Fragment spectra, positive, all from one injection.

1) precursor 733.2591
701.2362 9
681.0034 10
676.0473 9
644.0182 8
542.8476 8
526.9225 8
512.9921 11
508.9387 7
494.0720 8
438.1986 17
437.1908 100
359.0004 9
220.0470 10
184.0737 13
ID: Ranked ion formulas (unconfirmed): C38H41N2O13+ (49% of fragment height). RT = 354 s

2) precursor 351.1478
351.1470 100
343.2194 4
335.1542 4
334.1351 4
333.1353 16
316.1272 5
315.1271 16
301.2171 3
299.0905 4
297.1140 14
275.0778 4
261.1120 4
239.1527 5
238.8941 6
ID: Mass differences fit 2 H2O to 315.1271. RT = 374 s

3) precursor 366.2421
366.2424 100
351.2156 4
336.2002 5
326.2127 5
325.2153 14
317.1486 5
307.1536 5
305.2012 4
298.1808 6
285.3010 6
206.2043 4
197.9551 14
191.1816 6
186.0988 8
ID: Ion formula probably C24H32NO2+. RT = 461 s

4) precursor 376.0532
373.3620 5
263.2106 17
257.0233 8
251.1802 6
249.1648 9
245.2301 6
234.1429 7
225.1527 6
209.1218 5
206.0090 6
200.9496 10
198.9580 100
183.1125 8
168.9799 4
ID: Reads as inorganic or metal-containing ion. This scan alone may not settle the call. RT = 485 s

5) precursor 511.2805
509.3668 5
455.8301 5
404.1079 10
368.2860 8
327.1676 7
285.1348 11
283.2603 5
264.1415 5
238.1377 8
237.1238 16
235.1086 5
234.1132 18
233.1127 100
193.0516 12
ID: Ion formula probably C29H39N2O6+. RT = 526 s.
Annotated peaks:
  285.1348: C17H19NO3+•
  237.1238: C12H17N2O3+
  235.1086: C12H15N2O3+
  233.1127: C9H17N2O5+
  193.0516: C13H7NO+•

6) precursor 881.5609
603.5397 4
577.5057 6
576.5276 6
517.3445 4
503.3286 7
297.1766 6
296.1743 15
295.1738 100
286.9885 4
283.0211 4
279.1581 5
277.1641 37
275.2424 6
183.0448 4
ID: Ion formula probably C46H82NaO14+. This ion alone may not settle the call. RT = 551 s.
Annotated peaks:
  577.5057: C33H69O7+
  295.1738: C13H27O7+
  286.9885: C6H7O13+
  279.1581: C16H23O4+
  277.1641: C13H25O6+
  183.0448: C12H7O2+

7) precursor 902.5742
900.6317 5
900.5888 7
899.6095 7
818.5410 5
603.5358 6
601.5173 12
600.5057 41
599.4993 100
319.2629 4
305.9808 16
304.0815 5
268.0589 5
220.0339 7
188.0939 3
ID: Composition C47H85NO13P+; not identified further. This scan alone may not settle the call. RT = 584 s

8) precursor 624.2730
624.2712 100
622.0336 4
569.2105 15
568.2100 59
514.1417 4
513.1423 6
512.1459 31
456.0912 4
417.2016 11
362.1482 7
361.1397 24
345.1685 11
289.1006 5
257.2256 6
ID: Ranked ion formulas (unconfirmed): C33H42N3O7S+ (72% of fragment height). Mass differences fit C4H8 to 568.2100. RT = 610 s

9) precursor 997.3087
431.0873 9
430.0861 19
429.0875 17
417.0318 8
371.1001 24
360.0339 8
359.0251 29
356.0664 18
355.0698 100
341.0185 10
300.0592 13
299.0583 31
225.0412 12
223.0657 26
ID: Reads as siloxane background ion. RT = 715 s

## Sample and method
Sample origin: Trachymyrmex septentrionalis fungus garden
Acquired on: maXis
Study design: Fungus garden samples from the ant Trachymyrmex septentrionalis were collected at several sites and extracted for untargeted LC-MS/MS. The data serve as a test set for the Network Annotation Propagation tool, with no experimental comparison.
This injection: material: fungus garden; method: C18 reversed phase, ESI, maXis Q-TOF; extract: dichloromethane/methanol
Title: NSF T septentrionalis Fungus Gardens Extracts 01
